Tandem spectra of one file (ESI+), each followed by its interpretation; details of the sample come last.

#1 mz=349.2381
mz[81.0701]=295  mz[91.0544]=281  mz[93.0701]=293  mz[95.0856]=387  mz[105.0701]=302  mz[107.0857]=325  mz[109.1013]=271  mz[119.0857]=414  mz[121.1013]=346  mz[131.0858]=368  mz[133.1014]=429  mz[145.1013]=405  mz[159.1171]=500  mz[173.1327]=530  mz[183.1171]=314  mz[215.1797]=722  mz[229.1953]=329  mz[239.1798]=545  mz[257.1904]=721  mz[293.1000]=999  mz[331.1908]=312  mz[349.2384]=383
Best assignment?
Composition C21H33O4+; not identified further. tR 9.1 min.
Peak assignments: 349.2384 C21H33O4+ (precursor); 257.1904 C18H25O+; 239.1798 C18H23+; 229.1953 C17H25+; 215.1797 C16H23+; 183.1171 C14H15+; 173.1327 C13H17+; 159.1171 C12H15+; 145.1013 C11H13+; 133.1014 C10H13+; 131.0858 C10H11+; 121.1013 C9H13+; 119.0857 C9H11+; 109.1013 C8H13+; 107.0857 C8H11+; 105.0701 C8H9+; 95.0856 C7H11+; 93.0701 C7H9+; 91.0544 C7H7+; 81.0701 C6H9+

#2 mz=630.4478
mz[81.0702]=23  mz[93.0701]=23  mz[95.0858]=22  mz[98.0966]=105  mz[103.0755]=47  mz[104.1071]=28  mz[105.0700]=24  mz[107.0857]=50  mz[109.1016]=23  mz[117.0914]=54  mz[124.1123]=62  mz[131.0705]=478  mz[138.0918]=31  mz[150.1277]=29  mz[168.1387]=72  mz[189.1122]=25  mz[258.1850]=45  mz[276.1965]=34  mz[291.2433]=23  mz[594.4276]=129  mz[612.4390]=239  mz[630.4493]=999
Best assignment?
Best ion formula, uncertain: C36H60N3O6+. tR 9.1 min.
Peak assignments: 630.4493 C36H60N3O6+ (precursor); 612.4390 C36H58N3O5+; 594.4276 C36H56N3O4+; 291.2433 C18H31N2O+; 276.1965 C17H26NO2+; 258.1850 C17H24NO+; 189.1122 C9H17O4+; 168.1387 C10H18NO+; 150.1277 C10H16N+; 138.0918 C8H12NO+; 131.0705 C6H11O3+; 124.1123 C8H14N+; 117.0914 C6H13O2+; 109.1016 C8H13+; 107.0857 C8H11+; 105.0700 C8H9+; 104.1071 C5H14NO+; 103.0755 C5H11O2+; 98.0966 C6H12N+; 95.0858 C7H11+; 93.0701 C7H9+; 81.0702 C6H9+
Chance of each structure: CCC1C=CCCC2(CC3CCC4C(C(=O)OCCCCCCCCCCCCCC(=O)O)C5(CCCC(C)O5)NC(=[N+]34)N2)O1 as [M+H]+ 0.07; CC1NC(CC(CC=O)C2CCCC(CO)CCC(O)(CC(=O)O)CNC3(C)CCNC(Cc4cccc(c4)C2)C3)CCC1O as [M+H]+ (in silico) 0.05; none of these 0.88

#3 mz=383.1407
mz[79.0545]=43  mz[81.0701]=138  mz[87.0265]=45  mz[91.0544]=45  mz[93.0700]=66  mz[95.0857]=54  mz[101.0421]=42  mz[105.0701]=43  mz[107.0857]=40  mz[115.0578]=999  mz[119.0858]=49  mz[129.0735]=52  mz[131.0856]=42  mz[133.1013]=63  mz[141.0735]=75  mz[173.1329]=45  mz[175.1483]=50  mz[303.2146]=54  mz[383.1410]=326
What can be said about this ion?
Small ions: 133.1013 C10H13+, 95.0857 C7H11+, 93.0700 C7H9+, 81.0701 C6H9+. tR 9.0 min.

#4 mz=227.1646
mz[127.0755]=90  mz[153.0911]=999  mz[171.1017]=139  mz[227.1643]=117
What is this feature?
Ion C13H23O3+, likely [M+H]+ of C13H22O3; structure open. tR 8.7 min.
Peak assignments: 227.1643 C13H23O3+ (precursor); 171.1017 C9H15O3+; 153.0911 C9H13O2+; 127.0755 C7H11O2+

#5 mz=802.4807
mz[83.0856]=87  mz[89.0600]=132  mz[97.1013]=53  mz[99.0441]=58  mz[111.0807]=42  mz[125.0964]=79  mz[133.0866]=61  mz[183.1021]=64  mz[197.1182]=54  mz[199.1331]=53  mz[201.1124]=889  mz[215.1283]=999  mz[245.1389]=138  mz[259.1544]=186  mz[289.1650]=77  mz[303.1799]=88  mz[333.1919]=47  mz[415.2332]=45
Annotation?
Ion C37H72NO17+, likely [M+NH4]+ of C37H68O17; structure open. Class: Carboxylic acids and derivatives. tR 8.5 min.
Peak assignments: 415.2332 C21H35O8+; 333.1919 C16H29O7+; 303.1799 C15H27O6+; 289.1650 C14H25O6+; 259.1544 C13H23O5+; 245.1389 C12H21O5+; 215.1283 C11H19O4+; 201.1124 C10H17O4+; 199.1331 C11H19O3+; 197.1182 C11H17O3+; 183.1021 C10H15O3+; 133.0866 C6H13O3+; 125.0964 C8H13O+; 111.0807 C7H11O+; 99.0441 C5H7O2+; 97.1013 C7H13+; 89.0600 C4H9O2+; 83.0856 C6H11+
Chance of each structure for C37H68O17 [M+NH4]+: O=C(O)CCCCCCCC(=O)OCCOCCOCCOCCOCCOCCOCCOCCOCCOCCOC(=O)CCCCCCC(=O)O (in silico) 0.20; none of these 0.80

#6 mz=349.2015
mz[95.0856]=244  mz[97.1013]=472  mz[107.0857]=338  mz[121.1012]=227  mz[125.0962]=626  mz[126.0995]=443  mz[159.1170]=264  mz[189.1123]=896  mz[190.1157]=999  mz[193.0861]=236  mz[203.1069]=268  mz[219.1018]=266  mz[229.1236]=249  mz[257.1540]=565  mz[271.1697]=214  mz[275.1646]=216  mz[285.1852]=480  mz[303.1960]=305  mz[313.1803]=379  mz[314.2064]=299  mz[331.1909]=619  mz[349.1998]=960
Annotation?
Ion C20H29O5+, likely [M+H]+ of C20H28O5; structure open. tR 8.9 min.
Peak assignments: 349.1998 C20H29O5+ (precursor); 331.1909 C20H27O4+; 313.1803 C20H25O3+; 303.1960 C19H27O3+; 285.1852 C19H25O2+; 275.1646 C17H23O3+; 271.1697 C18H23O2+; 257.1540 C17H21O2+; 229.1236 C15H17O2+; 219.1018 C13H15O3+; 203.1069 C13H15O2+; 193.0861 C11H13O3+; 189.1123 C9H17O4+; 159.1170 C12H15+; 125.0962 C8H13O+; 121.1012 C9H13+; 107.0857 C8H11+; 97.1013 C7H13+; 95.0856 C7H11+

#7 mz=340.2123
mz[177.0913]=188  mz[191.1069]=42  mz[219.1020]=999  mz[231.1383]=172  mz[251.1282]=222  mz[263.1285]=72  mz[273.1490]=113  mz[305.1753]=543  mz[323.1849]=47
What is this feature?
Best ion formula, uncertain: C18H30NO5+. tR 8.6 min.
Peak assignments: 323.1849 C18H27O5+; 305.1753 C18H25O4+; 273.1490 C17H21O3+; 263.1285 C15H19O4+; 251.1282 C14H19O4+; 231.1383 C15H19O2+; 191.1069 C12H15O2+; 177.0913 C11H13O2+

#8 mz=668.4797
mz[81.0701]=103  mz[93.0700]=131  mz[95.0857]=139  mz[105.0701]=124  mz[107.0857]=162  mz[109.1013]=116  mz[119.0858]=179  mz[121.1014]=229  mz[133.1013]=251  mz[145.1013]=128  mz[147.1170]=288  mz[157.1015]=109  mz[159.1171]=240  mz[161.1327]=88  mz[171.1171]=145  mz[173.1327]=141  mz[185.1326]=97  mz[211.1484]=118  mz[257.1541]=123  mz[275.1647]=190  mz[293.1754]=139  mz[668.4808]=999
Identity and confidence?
Ranked ion formulas (unconfirmed): C41H67NO4P+ (score 0.18, explains 100%). Small ions: 173.1327 C13H17+, 171.1171 C13H15+, 161.1327 C12H17+, 159.1171 C12H15+, 157.1015 C12H13+, 147.1170 C11H15+, 145.1013 C11H13+, 133.1013 C10H13+, 121.1014 C9H13+, 119.0858 C9H11+, 109.1013 C8H13+, 107.0857 C8H11+, 105.0701 C8H9+, 95.0857 C7H11+, 93.0700 C7H9+, 81.0701 C6H9+. tR 8.7 min.

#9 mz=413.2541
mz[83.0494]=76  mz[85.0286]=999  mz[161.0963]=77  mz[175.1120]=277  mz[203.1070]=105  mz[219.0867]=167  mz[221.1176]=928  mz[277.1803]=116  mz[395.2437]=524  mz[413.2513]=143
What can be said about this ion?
Ion C22H37O7+, likely [M+H]+ of C22H36O7; structure open. tR 8.7 min.
Peak assignments: 413.2513 C22H37O7+ (precursor); 395.2437 C22H35O6+; 277.1803 C17H25O3+; 221.1176 C13H17O3+; 219.0867 C9H15O6+; 203.1070 C13H15O2+; 175.1120 C12H15O+; 161.0963 C11H13O+; 85.0286 C4H5O2+; 83.0494 C5H7O+

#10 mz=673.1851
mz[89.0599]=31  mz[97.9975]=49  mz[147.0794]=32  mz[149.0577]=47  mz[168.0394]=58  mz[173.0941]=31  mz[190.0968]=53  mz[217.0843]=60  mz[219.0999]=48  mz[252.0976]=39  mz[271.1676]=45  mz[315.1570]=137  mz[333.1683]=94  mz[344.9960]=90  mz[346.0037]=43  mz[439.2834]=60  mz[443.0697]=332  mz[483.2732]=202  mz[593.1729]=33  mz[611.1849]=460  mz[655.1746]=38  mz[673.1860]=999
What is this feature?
Small ions: 89.0599 C4H9O2+. tR 8.7 min.

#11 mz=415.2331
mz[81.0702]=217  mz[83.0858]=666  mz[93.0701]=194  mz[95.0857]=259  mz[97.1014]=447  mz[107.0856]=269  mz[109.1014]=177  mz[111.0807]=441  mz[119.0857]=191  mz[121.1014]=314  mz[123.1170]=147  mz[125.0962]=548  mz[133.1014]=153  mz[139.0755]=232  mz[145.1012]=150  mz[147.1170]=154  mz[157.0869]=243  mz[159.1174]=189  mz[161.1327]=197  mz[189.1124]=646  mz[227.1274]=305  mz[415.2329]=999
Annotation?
Best ion formula, uncertain: C21H35O8+. tR 8.8 min.
Peak assignments: 415.2329 C21H35O8+ (precursor); 227.1274 C12H19O4+; 189.1124 C9H17O4+; 161.1327 C12H17+; 159.1174 C12H15+; 157.0869 C8H13O3+; 147.1170 C11H15+; 145.1012 C11H13+; 139.0755 C8H11O2+; 133.1014 C10H13+; 125.0962 C8H13O+; 123.1170 C9H15+; 121.1014 C9H13+; 119.0857 C9H11+; 111.0807 C7H11O+; 109.1014 C8H13+; 107.0856 C8H11+; 97.1014 C7H13+; 95.0857 C7H11+; 93.0701 C7H9+; 83.0858 C6H11+; 81.0702 C6H9+

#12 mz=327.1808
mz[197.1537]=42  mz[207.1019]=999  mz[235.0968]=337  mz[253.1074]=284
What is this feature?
Ion C17H27O6+, likely [M+H]+ of C17H26O6; structure open. tR 8.8 min.
Peak assignments: 253.1074 C13H17O5+; 207.1019 C12H15O3+; 197.1537 C12H21O2+

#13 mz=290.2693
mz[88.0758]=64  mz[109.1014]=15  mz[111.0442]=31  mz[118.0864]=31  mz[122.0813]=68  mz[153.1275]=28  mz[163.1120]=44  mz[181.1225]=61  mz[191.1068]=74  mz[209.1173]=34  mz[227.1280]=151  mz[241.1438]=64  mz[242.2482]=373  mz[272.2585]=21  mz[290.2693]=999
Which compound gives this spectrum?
Best ion formula, uncertain: C16H36NO3+. tR 9.1 min.
Peak assignments: 290.2693 C16H36NO3+ (precursor); 272.2585 C16H34NO2+; 242.2482 C15H32NO+; 153.1275 C10H17O+; 122.0813 C4H12NO3+; 118.0864 C5H12NO2+; 109.1014 C8H13+; 88.0758 C4H10NO+
Chance of each structure for C16H36NO3 [M]+: dodecyl-hydroxy-bis(2-hydroxyethyl)azanium, CCCCCCCCCCCC[N+](O)(CCO)CCO 0.30; none of these 0.70

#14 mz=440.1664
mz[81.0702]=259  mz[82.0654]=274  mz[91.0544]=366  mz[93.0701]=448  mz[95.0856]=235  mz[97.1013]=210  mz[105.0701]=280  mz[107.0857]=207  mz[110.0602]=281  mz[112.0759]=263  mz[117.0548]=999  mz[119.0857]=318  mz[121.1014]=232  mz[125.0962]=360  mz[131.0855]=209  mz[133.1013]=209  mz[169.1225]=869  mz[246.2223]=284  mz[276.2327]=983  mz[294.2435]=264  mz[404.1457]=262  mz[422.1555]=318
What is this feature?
[M+H]+ of C22H30ClNO4S; best candidate, uncertain: Cc1cc(Cl)ccc1S(=O)(=O)NCC1C2CCC(CC2)C1C=CCCCC(=O)O. tR 8.7 min.
Peak assignments: 422.1555 C22H29ClNO3S+; 404.1457 C22H27ClNO2S+; 276.2327 C18H30NO+; 246.2223 C17H28N+; 169.1225 C10H17O2+; 133.1013 C10H13+; 131.0855 C10H11+; 125.0962 C8H13O+; 121.1014 C9H13+; 119.0857 C9H11+; 117.0548 C5H9O3+; 112.0759 C6H10NO+; 110.0602 C6H8NO+; 107.0857 C8H11+; 105.0701 C8H9+; 97.1013 C7H13+; 95.0856 C7H11+; 93.0701 C7H9+; 91.0544 C7H7+; 82.0654 C5H8N+; 81.0702 C6H9+
Chance of each structure for C22H30ClNO4S [M+H]+: Cc1cc(Cl)ccc1S(=O)(=O)NCC1C2CCC(CC2)C1C=CCCCC(=O)O 0.51; none of these 0.49

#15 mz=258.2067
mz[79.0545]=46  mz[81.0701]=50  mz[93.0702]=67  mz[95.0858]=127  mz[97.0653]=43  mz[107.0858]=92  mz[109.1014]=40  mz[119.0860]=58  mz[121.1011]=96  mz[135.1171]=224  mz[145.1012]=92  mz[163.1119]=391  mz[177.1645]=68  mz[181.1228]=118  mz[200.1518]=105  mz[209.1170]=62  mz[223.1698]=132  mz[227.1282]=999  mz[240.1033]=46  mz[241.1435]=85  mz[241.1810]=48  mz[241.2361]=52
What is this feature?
Ion C14H28NO3+, likely [M+NH4]+ of C14H24O3; structure open. tR 8.6 min.

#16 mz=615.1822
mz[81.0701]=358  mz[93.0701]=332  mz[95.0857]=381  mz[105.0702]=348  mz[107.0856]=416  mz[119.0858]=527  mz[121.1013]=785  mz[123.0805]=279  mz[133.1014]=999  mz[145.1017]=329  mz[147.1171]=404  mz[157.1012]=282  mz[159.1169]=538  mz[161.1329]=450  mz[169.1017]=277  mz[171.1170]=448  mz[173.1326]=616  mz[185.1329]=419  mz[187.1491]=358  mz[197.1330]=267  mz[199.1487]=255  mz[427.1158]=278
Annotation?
Small ions: 173.1326 C13H17+, 171.1170 C13H15+, 169.1017 C13H13+, 161.1329 C12H17+, 159.1169 C12H15+, 157.1012 C12H13+, 147.1171 C11H15+, 145.1017 C11H13+, 133.1014 C10H13+, 123.0805 C8H11O+, 121.1013 C9H13+, 119.0858 C9H11+, 107.0856 C8H11+, 105.0702 C8H9+, 95.0857 C7H11+, 93.0701 C7H9+, 81.0701 C6H9+. tR 8.7 min.

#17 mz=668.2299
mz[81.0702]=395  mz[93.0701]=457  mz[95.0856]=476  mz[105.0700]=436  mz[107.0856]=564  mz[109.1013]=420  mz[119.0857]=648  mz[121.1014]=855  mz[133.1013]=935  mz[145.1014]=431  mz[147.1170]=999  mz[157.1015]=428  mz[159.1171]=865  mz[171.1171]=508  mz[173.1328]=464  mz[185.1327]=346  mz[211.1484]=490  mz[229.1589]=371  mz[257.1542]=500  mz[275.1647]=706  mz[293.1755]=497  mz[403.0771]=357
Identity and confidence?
Ranked ion formulas (unconfirmed): C29H38N3O15+ (score 0.50, explains 100%). Small ions: 173.1328 C13H17+, 171.1171 C13H15+, 159.1171 C12H15+, 157.1015 C12H13+, 147.1170 C11H15+, 145.1014 C11H13+, 133.1013 C10H13+, 121.1014 C9H13+, 119.0857 C9H11+, 109.1013 C8H13+, 107.0856 C8H11+, 105.0700 C8H9+, 95.0856 C7H11+, 93.0701 C7H9+, 81.0702 C6H9+. tR 8.7 min.

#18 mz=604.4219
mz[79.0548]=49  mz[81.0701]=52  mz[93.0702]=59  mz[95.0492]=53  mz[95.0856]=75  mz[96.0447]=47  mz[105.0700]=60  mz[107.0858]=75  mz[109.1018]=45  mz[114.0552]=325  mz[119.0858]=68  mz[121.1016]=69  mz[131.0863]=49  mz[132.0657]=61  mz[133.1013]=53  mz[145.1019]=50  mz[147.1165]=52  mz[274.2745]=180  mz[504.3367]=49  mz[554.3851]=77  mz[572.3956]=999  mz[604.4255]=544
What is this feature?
Ranked ion formulas (unconfirmed): C35H58NO7+ (score 0.84, explains 93%). Under C35H58NO7+: main product ions: 572.3956 C34H54NO6+, 554.3851 C34H52NO5+, 274.2745 C16H36NO2+, 147.1165 C11H15+, 145.1019 C11H13+, 133.1013 C10H13+, 131.0863 C10H11+, 121.1016 C9H13+, 119.0858 C9H11+, 109.1018 C8H13+, 107.0858 C8H11+, 105.0700 C8H9+, 95.0856 C7H11+, 95.0492 C6H7O+, 93.0702 C7H9+, 81.0701 C6H9+, 79.0548 C6H7+. Precursor loses CH4O to 572.3956. tR 8.9 min.

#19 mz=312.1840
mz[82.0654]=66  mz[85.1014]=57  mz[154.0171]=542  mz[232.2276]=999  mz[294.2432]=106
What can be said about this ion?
Ranked ion formulas (unconfirmed): C13H30NO5S+ (score 0.84, explains 72%). Under C13H30NO5S+: fragments: 232.2276 C13H30NO2+, 154.0171 C3H8NO4S+, 85.1014 C6H13+, 82.0654 C5H8N+. Precursor loses SO3 to 232.2276. tR 8.6 min.

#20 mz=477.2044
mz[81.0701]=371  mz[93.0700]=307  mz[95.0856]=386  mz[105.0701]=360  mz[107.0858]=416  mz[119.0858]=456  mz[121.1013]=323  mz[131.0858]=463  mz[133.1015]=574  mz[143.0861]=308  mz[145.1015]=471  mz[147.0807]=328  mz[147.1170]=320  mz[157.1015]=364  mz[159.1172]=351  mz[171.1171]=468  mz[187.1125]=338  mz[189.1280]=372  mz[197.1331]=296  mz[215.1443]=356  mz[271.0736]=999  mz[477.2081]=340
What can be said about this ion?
Small ions: 171.1171 C13H15+, 159.1172 C12H15+, 157.1015 C12H13+, 147.1170 C11H15+, 145.1015 C11H13+, 143.0861 C11H11+, 133.1015 C10H13+, 131.0858 C10H11+, 121.1013 C9H13+, 119.0858 C9H11+, 107.0858 C8H11+, 105.0701 C8H9+, 95.0856 C7H11+, 93.0700 C7H9+, 81.0701 C6H9+. tR 8.9 min.

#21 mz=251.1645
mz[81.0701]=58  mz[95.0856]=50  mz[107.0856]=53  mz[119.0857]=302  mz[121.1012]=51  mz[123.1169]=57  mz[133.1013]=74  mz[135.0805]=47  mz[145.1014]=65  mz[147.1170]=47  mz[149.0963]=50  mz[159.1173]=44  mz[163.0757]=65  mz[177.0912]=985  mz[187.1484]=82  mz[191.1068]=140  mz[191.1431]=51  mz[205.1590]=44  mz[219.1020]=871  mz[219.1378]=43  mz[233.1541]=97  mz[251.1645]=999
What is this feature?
Ion C15H23O3+, likely [M+H]+ of C15H22O3; structure open. tR 8.6 min.
Peak assignments: 251.1645 C15H23O3+ (precursor); 233.1541 C15H21O2+; 219.1378 C14H19O2+; 205.1590 C14H21O+; 191.1431 C13H19O+; 191.1068 C12H15O2+; 187.1484 C14H19+; 177.0912 C11H13O2+; 163.0757 C10H11O2+; 159.1173 C12H15+; 149.0963 C10H13O+; 147.1170 C11H15+; 145.1014 C11H13+; 135.0805 C9H11O+; 133.1013 C10H13+; 123.1169 C9H15+; 121.1012 C9H13+; 119.0857 C9H11+; 107.0856 C8H11+; 95.0856 C7H11+; 81.0701 C6H9+

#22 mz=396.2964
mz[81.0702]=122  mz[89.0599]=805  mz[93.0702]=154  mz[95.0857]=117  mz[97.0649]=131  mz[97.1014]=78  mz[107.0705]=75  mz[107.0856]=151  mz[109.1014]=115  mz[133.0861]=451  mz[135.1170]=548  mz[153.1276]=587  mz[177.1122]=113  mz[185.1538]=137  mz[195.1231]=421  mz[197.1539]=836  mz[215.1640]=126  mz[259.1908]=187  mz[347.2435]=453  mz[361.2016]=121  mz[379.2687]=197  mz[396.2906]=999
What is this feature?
Ranked ion formulas (unconfirmed): C19H42NO7+ (score 0.75, explains 92%). If right, neutral C19H38O7, [M+NH4]+. Under C19H42NO7+: assigned ions: 379.2687 C19H39O7+, 347.2435 C18H35O6+, 215.1640 C12H23O3+, 197.1539 C12H21O2+, 195.1231 C8H19O5+, 185.1538 C11H21O2+, 177.1122 C8H17O4+, 153.1276 C10H17O+, 135.1170 C10H15+, 133.0861 C6H13O3+, 109.1014 C8H13+, 107.0856 C8H11+, 107.0705 C4H11O3+, 97.1014 C7H13+, 97.0649 C6H9O+, 95.0857 C7H11+, 93.0702 C7H9+, 89.0599 C4H9O2+, 81.0702 C6H9+. tR 9.0 min.

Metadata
Source given for the study: environmental samples
Acquired on: Q Exactive
Preparation in this study: Water and aerosol filter extracts cleaned up by PPL solid-phase extraction, analysed by non-targeted LC-MS/MS on a Q Exactive.
Sample: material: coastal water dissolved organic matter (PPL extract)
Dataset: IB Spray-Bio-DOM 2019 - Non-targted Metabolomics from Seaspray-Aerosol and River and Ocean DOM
